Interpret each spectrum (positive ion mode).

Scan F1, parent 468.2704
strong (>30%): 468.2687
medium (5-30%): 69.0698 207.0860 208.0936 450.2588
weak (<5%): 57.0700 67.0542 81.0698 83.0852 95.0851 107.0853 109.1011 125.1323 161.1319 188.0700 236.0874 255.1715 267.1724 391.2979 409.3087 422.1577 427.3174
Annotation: Likely formula C26H39NO5 ([M+Na]+, ion C26H39NNaO5+). Elutes at 7.9 min.
Peak formulas, by exact mass: 57.0700 C4H9+ | 67.0542 C5H7+ | 69.0698 C5H9+ | 81.0698 C6H9+ | 83.0852 C6H11+ | 95.0851 C7H11+ | 107.0853 C8H11+ | 109.1011 C8H13+ | 125.1323 C9H17+ | 161.1319 C12H17+ | 188.0700 C11H10NO2+ | 208.0936 C9H15NNaO3+ | 255.1715 C16H24NaO+ | 450.2588 C26H37NNaO4+ loss of H2O | 468.2687 C26H39NNaO5+ (precursor)

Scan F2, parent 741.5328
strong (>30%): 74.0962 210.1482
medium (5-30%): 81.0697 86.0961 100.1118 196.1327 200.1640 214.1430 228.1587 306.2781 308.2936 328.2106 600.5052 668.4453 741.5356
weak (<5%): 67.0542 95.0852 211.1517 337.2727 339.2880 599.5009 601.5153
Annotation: By mass alone: 100.1118 C6H14N+, 86.0961 C5H12N+, 81.0697 C6H9+, 74.0962 C4H12N+. Formula candidates: C39H73N4O9+ (100% of fragment height). Elutes at 7.8 min.

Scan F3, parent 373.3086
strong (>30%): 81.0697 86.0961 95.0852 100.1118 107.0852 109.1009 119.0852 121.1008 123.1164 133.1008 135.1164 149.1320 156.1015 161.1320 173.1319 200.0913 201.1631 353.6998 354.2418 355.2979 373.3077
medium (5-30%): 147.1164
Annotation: Neutral losses: H2O to 355.2979. By mass alone: 173.1319 C13H17+, 161.1320 C12H17+, 156.1015 C8H14NO2+, 149.1320 C11H17+, 147.1164 C11H15+, 135.1164 C10H15+, 133.1008 C10H13+, 123.1164 C9H15+, 119.0852 C9H11+, 109.1009 C8H13+, 107.0852 C8H11+, 100.1118 C6H14N+, 95.0852 C7H11+, 86.0961 C5H12N+, 81.0697 C6H9+. Elutes at 7.9 min.

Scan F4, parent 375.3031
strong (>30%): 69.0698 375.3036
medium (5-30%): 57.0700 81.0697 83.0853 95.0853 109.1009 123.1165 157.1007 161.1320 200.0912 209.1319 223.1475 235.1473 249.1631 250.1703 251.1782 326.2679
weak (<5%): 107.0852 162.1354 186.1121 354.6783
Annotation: Ion formula C28H39+; adduct and structure open. A better scan would help confirm this. Elutes at 7.7 min.
Peak formulas, by exact mass: 57.0700 C4H9+ | 69.0698 C5H9+ | 81.0697 C6H9+ | 83.0853 C6H11+ | 95.0853 C7H11+ | 107.0852 C8H11+ | 109.1009 C8H13+ | 123.1165 C9H15+ | 157.1007 C12H13+ | 161.1320 C12H17+ | 209.1319 C16H17+ loss of C12H22 | 223.1475 C17H19+ loss of C11H20 | 235.1473 C18H19+ loss of C10H20 | 249.1631 C19H21+ loss of C9H18 | 250.1703 C19H22+• | 251.1782 C19H23+ loss of C9H16 | 375.3036 C28H39+ (precursor)

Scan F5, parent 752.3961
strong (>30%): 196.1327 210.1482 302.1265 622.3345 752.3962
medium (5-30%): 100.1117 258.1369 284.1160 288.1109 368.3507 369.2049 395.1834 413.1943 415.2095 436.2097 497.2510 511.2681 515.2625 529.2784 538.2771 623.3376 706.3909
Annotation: Neutral losses: CH2O2 to 706.3909. By mass alone: 100.1117 C6H14N+. Formula candidates: C40H59NNaO11+ (100% of fragment height). Elutes at 7.8 min.

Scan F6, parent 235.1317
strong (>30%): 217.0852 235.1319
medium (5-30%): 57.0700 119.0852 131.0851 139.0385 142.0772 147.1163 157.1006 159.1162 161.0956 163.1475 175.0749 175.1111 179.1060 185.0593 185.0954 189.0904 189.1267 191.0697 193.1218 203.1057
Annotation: Ion formula C14H19O3+; adduct and structure open. Elutes at 7.9 min.
Peak formulas, by exact mass: 57.0700 C4H9+ loss of C10H10O3 | 119.0852 C9H11+ loss of C5H8O3 | 131.0851 C10H11+ loss of C4H8O3 | 139.0385 C7H7O3+ loss of C7H12 | 142.0772 C11H10+• | 147.1163 C11H15+ loss of C3H4O3 | 157.1006 C12H13+ loss of C2H6O3 | 159.1162 C12H15+ loss of C2H4O3 | 161.0956 C11H13O+ loss of C3H6O2 | 163.1475 C12H19+ loss of C2O3 | 175.0749 C11H11O2+ loss of C3H8O | 175.1111 C12H15O+ loss of C2H4O2 | 179.1060 C11H15O2+ loss of C3H4O | 185.0954 C13H13O+ loss of CH6O2 | 189.0904 C12H13O2+ loss of C2H6O | 189.1267 C13H17O+ loss of CH2O2 | 191.0697 C11H11O3+ loss of C3H8 | 193.1218 C12H17O2+ loss of C2H2O | 203.1057 C13H15O2+ loss of CH4O | 235.1319 C14H19O3+ (precursor)
Chance of each structure for C14H18O3 [M+H]+: Phomenin B, CC=C(C)C=C(C)c1cc(OC)c(C)c(=O)o1 (0.05) | CC=C(C)C=C(C)c1oc(=O)cc(OC)c1C (0.05) | not listed (0.90)

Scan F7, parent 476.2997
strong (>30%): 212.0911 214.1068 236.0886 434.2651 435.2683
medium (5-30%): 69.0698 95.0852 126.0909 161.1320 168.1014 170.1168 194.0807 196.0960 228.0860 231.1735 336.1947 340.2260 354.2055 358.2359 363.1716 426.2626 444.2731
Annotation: Best ion formula, uncertain: C27H42NO6+. A better scan would help confirm this. Elutes at 7.8 min.
Peak formulas, by exact mass: 69.0698 C5H9+ | 95.0852 C7H11+ | 126.0909 C7H12NO+ | 161.1320 C12H17+ | 168.1014 C9H14NO2+ | 170.1168 C9H16NO2+ | 194.0807 C10H12NO3+ | 196.0960 C10H14NO3+ | 212.0911 C10H14NO4+ | 214.1068 C10H16NO4+ | 228.0860 C10H14NO5+ | 231.1735 C16H23O+ | 340.2260 C22H30NO2+ loss of C5H12O4 | 358.2359 C22H32NO3+ loss of C5H10O3 | 426.2626 C26H36NO4+ loss of CH6O2 | 434.2651 C25H38O6+• | 444.2731 C26H38NO5+ loss of CH4O

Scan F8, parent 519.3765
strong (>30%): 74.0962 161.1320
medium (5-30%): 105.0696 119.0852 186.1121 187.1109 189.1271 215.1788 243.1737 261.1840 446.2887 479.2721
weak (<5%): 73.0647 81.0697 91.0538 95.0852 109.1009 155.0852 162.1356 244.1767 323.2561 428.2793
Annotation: By mass alone: 161.1320 C12H17+, 119.0852 C9H11+, 105.0696 C8H9+, 74.0962 C4H12N+. Formula candidates: C30H51N2O5+ (93% of fragment height). Elutes at 7.7 min.

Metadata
Organism or sample type: Alternaria
Acquired on: Q Exactive
Study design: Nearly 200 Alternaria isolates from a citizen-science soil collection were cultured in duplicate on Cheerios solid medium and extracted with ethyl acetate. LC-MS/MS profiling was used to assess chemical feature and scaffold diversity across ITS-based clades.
Material: fungal culture extract
Extract: ethyl acetate
Method: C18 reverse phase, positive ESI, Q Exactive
Time: 3 weeks
Title: Chemical and Genetic Fungal Diversity
